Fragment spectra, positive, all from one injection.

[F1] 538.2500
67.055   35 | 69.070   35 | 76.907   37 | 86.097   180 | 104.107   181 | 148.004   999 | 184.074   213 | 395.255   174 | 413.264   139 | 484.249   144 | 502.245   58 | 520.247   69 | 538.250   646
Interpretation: Small ions: 104.107 C5H14NO+, 86.097 C5H12N+. Often a marker: 104.107 (choline); isomers are possible. No confident formula. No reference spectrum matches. Elutes at 5.1 min.

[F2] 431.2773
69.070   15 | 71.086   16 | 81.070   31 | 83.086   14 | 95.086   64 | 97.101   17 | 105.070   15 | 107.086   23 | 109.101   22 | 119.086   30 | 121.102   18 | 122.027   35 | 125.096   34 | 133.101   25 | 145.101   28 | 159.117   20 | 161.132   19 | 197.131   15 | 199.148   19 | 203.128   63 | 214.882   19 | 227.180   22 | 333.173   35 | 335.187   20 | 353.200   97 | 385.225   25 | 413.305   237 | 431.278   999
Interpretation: Best ion formula, uncertain: C24H40NaO5+. Elutes at 5.1 min.

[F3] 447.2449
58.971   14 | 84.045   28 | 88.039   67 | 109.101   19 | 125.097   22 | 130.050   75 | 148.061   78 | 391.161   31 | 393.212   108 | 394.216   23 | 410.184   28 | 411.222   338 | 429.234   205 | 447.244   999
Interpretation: Best ion formula, uncertain: C28H32FN2O2+. A better scan would help confirm this. (p = 0.82). Elutes at 4.9 min.
Peak assignments: 447.244: precursor; 429.234: C28H30FN2O+ (loss of H2O); 411.222: C28H28FN2+ (loss of 2 H2O); 393.212: C25H28FNO2+•; 125.097: C8H13O+; 109.101: C8H13+; 88.039: C3H6NO2+; 84.045: C4H6NO+

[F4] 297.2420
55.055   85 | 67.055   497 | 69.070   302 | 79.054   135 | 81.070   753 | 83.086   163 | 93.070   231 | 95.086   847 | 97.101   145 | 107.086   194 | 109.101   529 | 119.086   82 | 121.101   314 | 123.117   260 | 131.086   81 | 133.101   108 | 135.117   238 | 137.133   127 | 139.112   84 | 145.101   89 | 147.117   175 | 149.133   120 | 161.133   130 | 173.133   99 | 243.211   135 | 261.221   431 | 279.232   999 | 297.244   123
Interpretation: A weak lead: FA 18:1;O2, C18H34O4, [M+H-H2O]+. (p = 0.55). Elutes at 5.0 min.
Peak assignments: 297.244: precursor; 279.232: C18H31O2+ (loss of H2O); 261.221: C18H29O+ (loss of 2 H2O); 243.211: C18H27+ (loss of 3 H2O); 161.133: C12H17+; 149.133: C11H17+; 147.117: C11H15+; 145.101: C11H13+; 139.112: C9H15O+; 137.133: C10H17+; 135.117: C10H15+; 133.101: C10H13+; 131.086: C10H11+; 123.117: C9H15+; 121.101: C9H13+; 119.086: C9H11+; 109.101: C8H13+; 107.086: C8H11+; 97.101: C7H13+; 95.086: C7H11+; 93.070: C7H9+; 83.086: C6H11+; 81.070: C6H9+; 79.054: C6H7+; 69.070: C5H9+; 67.055: C5H7+; 55.055: C4H7+

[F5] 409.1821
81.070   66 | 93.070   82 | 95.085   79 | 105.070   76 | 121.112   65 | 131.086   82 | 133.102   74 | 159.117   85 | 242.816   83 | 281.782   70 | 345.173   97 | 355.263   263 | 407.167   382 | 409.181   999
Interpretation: Small ions: 159.117 C12H15+, 133.102 C10H13+, 131.086 C10H11+, 105.070 C8H9+, 95.085 C7H11+, 93.070 C7H9+, 81.070 C6H9+. No confident formula. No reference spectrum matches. Elutes at 5.0 min.

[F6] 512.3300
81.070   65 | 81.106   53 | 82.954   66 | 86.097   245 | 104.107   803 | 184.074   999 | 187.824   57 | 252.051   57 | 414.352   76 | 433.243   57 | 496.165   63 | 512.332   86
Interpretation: Small ions: 104.107 C5H14NO+, 86.097 C5H12N+, 81.070 C6H9+. Often a marker: 104.107 (choline); isomers are possible. No confident formula. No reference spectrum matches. Elutes at 5.1 min.

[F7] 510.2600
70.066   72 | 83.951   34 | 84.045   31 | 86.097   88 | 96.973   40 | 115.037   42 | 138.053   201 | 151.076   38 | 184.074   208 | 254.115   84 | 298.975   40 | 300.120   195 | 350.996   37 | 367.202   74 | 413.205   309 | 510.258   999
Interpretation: Small ions: 151.076 C9H11O2+, 86.097 C5H12N+, 84.045 C4H6NO+, 70.066 C4H8N+. Often a marker: 70.066 (proline immonium); isomers are possible. No confident formula. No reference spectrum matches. Elutes at 5.2 min.

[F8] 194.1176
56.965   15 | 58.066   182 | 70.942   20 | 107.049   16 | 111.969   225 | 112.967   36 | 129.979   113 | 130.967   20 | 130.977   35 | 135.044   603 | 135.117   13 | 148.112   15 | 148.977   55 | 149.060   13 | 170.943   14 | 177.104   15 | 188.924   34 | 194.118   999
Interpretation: Ion C11H16NO2+, likely [M]+ of C11H16NO2; structure open. (p = 0.72). Elutes at 5.1 min.
Candidates for C11H16NO2 [M]+, with the chance of each: (4-carboxyphenyl)methyl-trimethylazanium, C[N+](C)(C)Cc1ccc(C(=O)O)cc1: 50%; not listed: 50%
Peak assignments: 194.118: precursor; 135.044: C8H7O2+ (loss of C3H9N); 58.066: C3H8N+

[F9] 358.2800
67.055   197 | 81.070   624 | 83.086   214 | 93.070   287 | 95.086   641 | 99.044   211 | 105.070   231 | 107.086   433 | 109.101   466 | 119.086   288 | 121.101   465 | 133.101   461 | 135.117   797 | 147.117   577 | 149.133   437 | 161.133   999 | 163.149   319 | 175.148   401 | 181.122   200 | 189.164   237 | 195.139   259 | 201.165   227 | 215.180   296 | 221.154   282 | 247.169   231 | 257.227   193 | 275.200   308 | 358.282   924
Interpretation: Small ions: 149.133 C11H17+, 147.117 C11H15+, 135.117 C10H15+, 133.101 C10H13+, 121.101 C9H13+, 119.086 C9H11+, 109.101 C8H13+, 107.086 C8H11+, 105.070 C8H9+, 99.044 C5H7O2+, 95.086 C7H11+, 93.070 C7H9+, 83.086 C6H11+, 81.070 C6H9+, 67.055 C5H7+. No confident formula. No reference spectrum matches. Elutes at 5.1 min.

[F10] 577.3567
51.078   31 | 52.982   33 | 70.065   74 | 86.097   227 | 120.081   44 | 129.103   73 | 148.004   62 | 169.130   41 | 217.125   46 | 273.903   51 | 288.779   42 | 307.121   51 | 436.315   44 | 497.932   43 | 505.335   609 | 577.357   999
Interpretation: Small ions: 129.103 C6H13N2O+, 120.081 C8H10N+, 86.097 C5H12N+, 70.065 C4H8N+. Often a marker: 86.097 (leucine or isoleucine immonium); isomers are possible. No confident formula. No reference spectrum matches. Elutes at 5.0 min.

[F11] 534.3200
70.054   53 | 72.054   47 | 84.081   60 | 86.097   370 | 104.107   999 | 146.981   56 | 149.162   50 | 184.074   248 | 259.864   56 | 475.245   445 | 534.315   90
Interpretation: A weak lead: LPC 16:0;O, C24H50NO8P, [M+Na]+. (p = 0.96). Elutes at 5.1 min.
Peak assignments: 534.315: precursor; 475.245: C21H41NaO8P+ (loss of C3H9N); 146.981: C2H5NaO4P+; 104.107: C5H14NO+; 86.097: C5H12N+; 84.081: C5H10N+

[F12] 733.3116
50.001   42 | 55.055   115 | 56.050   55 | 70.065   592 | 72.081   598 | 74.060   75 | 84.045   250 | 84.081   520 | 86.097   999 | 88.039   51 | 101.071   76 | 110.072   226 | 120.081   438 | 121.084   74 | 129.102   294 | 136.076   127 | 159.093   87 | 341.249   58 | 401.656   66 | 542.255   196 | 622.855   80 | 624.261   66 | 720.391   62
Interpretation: Small ions: 136.076 C8H10NO+, 129.102 C6H13N2O+, 120.081 C8H10N+, 110.072 C5H8N3+, 101.071 C4H9N2O+, 88.039 C3H6NO2+, 86.097 C5H12N+, 84.081 C5H10N+, 84.045 C4H6NO+, 74.060 C3H8NO+, 72.081 C4H10N+, 70.065 C4H8N+, 56.050 C3H6N+, 55.055 C4H7+. Often a marker: 120.081 (phenylalanine immonium), 110.072 (histidine immonium), 86.097 (leucine or isoleucine immonium); isomers are possible. No confident formula. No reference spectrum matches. Elutes at 5.1 min.

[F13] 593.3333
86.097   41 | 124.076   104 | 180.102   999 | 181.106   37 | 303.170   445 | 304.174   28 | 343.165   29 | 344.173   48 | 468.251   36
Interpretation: Tentatively Urobilinogen, CCC1=C(C)C(Cc2[nH]c(Cc3[nH]c(CC4NC(=O)C(C)=C4CC)c(C)c3CCC(=O)O)c(CCC(=O)O)c2C)NC1=O (C33H44N4O6, [M+H]+). Class: Tetrapyrroles and derivatives. (p = 0.70). Elutes at 5.0 min.
Candidates for C33H44N4O6 [M+H]+, with the chance of each: Urobilinogen, CCC1=C(C)C(Cc2[nH]c(Cc3[nH]c(CC4NC(=O)C(C)=C4CC)c(C)c3CCC(=O)O)c(CCC(=O)O)c2C)NC1=O: 70%; CCC1=C(C)C(Cc2[nH]c(Cc3[nH]c(CC4NC(=O)C(CC)=C4C)c(C)c3CCC(=O)O)c(CCC(=O)O)c2C)NC1=O: 6%; not listed: 24%
Peak assignments: 303.170: C17H23N2O3+; 180.102: C10H14NO2+; 124.076: C7H10NO+; 86.097: C5H12N+

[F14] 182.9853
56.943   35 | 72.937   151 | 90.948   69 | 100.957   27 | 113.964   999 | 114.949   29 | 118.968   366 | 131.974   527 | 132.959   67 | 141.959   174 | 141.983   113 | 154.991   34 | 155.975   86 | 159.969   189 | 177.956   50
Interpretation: Reads as inorganic or metal-containing ion. (p = 0.80). Elutes at 5.2 min.

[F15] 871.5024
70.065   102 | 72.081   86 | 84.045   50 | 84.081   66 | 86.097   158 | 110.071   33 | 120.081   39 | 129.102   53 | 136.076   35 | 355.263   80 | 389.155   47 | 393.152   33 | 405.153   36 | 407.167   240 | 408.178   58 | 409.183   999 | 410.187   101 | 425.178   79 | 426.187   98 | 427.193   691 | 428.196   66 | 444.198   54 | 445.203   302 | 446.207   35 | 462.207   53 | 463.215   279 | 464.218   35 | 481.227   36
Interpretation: Small ions: 129.102 C6H13N2O+, 86.097 C5H12N+, 84.081 C5H10N+, 84.045 C4H6NO+, 72.081 C4H10N+, 70.065 C4H8N+. Often a marker: 86.097 (leucine or isoleucine immonium); isomers are possible. No confident formula. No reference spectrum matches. Elutes at 4.9 min.

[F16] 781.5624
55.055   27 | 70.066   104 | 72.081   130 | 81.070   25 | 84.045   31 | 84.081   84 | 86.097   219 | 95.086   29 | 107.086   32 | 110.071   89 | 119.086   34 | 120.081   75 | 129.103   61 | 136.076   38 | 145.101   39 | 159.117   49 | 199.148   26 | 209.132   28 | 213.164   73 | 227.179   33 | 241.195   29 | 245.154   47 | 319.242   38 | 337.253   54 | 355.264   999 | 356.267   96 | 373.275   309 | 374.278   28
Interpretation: Small ions: 129.103 C6H13N2O+, 120.081 C8H10N+, 110.071 C5H8N3+, 86.097 C5H12N+, 84.081 C5H10N+, 72.081 C4H10N+, 70.066 C4H8N+. Often a marker: 86.097 (leucine or isoleucine immonium); isomers are possible. No confident formula. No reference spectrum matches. Elutes at 4.9 min.

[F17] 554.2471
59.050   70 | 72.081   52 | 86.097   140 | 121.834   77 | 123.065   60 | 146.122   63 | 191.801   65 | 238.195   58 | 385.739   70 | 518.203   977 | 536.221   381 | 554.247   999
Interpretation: Small ions: 86.097 C5H12N+, 72.081 C4H10N+, 59.050 C3H7O+. No confident formula. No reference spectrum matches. Elutes at 5.0 min.

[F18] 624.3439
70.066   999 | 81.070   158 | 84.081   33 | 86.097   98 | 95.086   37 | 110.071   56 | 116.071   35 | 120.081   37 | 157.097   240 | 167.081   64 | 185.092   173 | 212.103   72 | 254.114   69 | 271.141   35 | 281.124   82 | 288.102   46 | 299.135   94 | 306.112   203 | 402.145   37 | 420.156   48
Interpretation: Small ions: 157.097 C7H13N2O2+, 110.071 C5H8N3+, 86.097 C5H12N+, 81.070 C6H9+, 70.066 C4H8N+. Often a marker: 70.066 (proline immonium); isomers are possible. No confident formula. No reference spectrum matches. Elutes at 5.1 min.

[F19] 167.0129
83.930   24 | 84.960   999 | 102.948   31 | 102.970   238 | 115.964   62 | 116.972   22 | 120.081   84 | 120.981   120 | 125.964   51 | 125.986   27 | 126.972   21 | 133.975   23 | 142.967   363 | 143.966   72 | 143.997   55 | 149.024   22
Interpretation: Reads as inorganic or metal-containing ion. (p = 0.80). Elutes at 5.2 min.

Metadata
Source: Mus musculus
Acquired on: Q Exactive
Preparation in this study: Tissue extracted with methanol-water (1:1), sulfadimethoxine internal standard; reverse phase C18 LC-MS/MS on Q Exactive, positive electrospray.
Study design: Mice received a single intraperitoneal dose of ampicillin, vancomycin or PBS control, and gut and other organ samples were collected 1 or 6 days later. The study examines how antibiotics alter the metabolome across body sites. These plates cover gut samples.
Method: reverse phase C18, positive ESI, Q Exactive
Extract: methanol-water (1:1)
Dataset: ABX 3D Mouse Plates 1-16
Accession: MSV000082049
